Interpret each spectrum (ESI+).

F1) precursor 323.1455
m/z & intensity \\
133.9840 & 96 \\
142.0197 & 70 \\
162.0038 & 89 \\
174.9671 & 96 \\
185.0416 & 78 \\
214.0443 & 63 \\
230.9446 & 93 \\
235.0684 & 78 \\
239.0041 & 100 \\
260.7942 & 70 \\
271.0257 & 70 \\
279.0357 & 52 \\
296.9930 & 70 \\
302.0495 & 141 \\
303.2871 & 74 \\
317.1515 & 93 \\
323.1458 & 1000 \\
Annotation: Best ion formula, uncertain: C15H24NaO6+. This ion alone may not settle the call. tR 3.7 min.

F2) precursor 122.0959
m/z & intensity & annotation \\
103.0536 & 111 &  \\
105.0697 & 1000 & C8H9+ \\
112.5127 & 56 &  \\
118.4052 & 38 &  \\
122.0934 & 222 &  \\
Annotation: Composition C8H12N+; not identified further. Likely class: Benzene and substituted derivatives. Estimated probability 1.00. tR 4.7 min.

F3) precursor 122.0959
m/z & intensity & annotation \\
79.0559 & 40 &  \\
98.9737 & 116 &  \\
99.9463 & 83 &  \\
105.0692 & 1000 & C8H9+ \\
106.0751 & 94 &  \\
112.0373 & 72 &  \\
113.9627 & 76 &  \\
122.0980 & 224 &  \\
Annotation: Composition C8H12N+; not identified further. This scan alone may not settle the call. Estimated probability 0.97. tR 4.6 min.

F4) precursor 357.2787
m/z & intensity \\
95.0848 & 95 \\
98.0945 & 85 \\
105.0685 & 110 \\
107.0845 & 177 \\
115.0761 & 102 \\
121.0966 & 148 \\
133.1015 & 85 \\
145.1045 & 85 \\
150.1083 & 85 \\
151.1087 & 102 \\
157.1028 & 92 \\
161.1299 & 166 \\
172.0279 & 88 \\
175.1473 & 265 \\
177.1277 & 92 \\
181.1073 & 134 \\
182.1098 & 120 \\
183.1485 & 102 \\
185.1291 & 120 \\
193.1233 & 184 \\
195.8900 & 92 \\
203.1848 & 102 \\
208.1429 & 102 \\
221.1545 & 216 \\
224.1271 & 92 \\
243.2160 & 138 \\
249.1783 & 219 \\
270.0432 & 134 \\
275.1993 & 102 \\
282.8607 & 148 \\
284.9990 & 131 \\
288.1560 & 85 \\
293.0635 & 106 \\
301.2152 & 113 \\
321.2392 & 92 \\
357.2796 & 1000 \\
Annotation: Best ion formula, uncertain: C24H37O2+. tR 3.7 min.

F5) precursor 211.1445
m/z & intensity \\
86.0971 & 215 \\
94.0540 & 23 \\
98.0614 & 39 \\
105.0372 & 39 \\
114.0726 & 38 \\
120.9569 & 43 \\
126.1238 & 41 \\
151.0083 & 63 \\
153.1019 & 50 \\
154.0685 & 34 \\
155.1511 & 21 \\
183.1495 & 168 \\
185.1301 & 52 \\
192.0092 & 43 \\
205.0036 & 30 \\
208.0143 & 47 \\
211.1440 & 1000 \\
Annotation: Composition C11H19N2O2+; not identified further. tR 4.6 min.

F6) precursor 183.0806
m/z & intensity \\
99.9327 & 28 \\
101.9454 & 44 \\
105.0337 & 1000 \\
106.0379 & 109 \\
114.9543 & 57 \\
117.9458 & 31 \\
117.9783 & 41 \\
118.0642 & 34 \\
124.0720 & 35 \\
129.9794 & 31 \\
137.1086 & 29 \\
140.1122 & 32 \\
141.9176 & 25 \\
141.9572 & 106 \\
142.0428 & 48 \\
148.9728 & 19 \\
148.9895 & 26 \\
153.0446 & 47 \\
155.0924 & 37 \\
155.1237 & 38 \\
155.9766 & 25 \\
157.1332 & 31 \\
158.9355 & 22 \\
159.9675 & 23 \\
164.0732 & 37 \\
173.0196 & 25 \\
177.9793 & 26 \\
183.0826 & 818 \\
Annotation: Mass differences fit C6H6 to 105.0337. Tentative formulas, best first: C13H11O+ (score 0.61, explains 20%). tR 3.8 min.

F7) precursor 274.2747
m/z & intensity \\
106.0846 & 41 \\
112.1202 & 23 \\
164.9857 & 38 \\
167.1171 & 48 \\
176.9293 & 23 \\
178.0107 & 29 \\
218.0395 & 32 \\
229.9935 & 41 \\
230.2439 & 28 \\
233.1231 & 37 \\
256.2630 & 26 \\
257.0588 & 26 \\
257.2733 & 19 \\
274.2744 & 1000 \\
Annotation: Ion C16H36NO2+, likely [M+H]+ of C16H35NO2; structure open. tR 3.4 min.

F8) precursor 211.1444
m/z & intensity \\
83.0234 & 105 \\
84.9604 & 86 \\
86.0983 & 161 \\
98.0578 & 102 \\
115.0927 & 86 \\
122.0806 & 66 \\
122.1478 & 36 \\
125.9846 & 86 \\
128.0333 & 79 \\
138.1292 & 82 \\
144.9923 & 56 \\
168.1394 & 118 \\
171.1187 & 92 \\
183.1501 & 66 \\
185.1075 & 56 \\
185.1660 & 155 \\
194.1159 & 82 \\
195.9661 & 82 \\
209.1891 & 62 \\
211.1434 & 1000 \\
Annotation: Best ion formula, uncertain: C11H19N2O2+. tR 5.1 min.

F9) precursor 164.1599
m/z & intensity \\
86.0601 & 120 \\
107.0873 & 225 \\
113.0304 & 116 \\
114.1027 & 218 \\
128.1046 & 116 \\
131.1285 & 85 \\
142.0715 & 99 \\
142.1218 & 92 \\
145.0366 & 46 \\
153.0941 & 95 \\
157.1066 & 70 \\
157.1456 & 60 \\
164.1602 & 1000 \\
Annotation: Not annotated. tR 3.6 min.

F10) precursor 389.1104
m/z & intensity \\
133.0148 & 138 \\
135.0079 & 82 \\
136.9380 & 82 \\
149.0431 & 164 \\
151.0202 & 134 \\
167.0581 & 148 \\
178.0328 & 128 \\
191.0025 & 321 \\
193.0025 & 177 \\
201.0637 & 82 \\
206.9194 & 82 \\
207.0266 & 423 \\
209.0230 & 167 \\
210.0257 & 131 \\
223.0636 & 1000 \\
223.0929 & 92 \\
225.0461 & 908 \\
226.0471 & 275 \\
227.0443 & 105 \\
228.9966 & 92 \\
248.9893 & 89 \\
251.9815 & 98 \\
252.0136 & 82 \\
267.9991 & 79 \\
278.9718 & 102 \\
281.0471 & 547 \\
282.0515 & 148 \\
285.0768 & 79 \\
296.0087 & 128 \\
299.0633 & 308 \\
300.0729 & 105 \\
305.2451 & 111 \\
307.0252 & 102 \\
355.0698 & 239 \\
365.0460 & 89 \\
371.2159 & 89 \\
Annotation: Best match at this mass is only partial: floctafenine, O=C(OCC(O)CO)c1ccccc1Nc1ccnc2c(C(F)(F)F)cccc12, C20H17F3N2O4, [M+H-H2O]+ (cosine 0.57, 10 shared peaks). tR 5.1 min.

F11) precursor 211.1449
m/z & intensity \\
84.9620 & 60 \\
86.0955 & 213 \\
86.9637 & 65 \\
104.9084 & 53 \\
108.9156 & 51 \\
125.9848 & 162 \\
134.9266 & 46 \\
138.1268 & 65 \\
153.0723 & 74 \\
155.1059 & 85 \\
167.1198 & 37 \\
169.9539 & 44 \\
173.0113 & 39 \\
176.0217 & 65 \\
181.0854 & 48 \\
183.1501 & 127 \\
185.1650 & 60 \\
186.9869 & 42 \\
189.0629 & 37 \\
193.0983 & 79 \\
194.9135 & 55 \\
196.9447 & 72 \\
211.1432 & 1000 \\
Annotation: Best ion formula, uncertain: C11H19N2O2+. tR 3.5 min.

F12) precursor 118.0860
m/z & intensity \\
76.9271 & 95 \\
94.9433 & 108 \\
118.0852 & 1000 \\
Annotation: Best ion formula, uncertain: C5H12NO2+. This scan alone may not settle the call. tR 5.8 min.

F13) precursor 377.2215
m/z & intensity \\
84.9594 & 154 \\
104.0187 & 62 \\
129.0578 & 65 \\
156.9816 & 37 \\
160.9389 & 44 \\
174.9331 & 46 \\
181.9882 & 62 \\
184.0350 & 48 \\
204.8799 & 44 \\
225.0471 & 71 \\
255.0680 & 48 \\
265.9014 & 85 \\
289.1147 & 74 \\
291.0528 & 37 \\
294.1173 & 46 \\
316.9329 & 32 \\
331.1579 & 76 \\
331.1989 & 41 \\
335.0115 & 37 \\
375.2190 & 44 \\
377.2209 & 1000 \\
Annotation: Best ion formula, uncertain: C22H30N2NaO2+. This ion alone may not settle the call. tR 3.5 min.

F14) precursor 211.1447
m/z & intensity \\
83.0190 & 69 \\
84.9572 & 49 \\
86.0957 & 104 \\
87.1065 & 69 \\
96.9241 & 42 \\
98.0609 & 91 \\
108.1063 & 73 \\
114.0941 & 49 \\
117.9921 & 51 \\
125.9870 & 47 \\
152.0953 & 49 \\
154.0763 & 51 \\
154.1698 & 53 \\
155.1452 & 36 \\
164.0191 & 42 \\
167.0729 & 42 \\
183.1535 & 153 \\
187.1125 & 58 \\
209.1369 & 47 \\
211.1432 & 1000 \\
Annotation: Best ion formula, uncertain: C11H19N2O2+. tR 5.7 min.

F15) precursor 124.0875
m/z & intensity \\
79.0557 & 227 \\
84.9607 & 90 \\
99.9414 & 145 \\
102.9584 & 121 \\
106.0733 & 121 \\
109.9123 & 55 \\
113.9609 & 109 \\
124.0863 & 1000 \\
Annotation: Best ion formula, uncertain: C6H10N3+. tR 5.4 min.

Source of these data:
Organism listed for the study: Homo sapiens
Acquired on: maXis
Sample: extract: SPE, 100% methanol elution; strain: Clostridium sp. KLE 1755; setting: anaerobic; medium: reinforced clostridial medium; method: C18 reverse phase, positive ESI, maXis Impact HD; material: culture supernatant
Project: HMP cultures full set
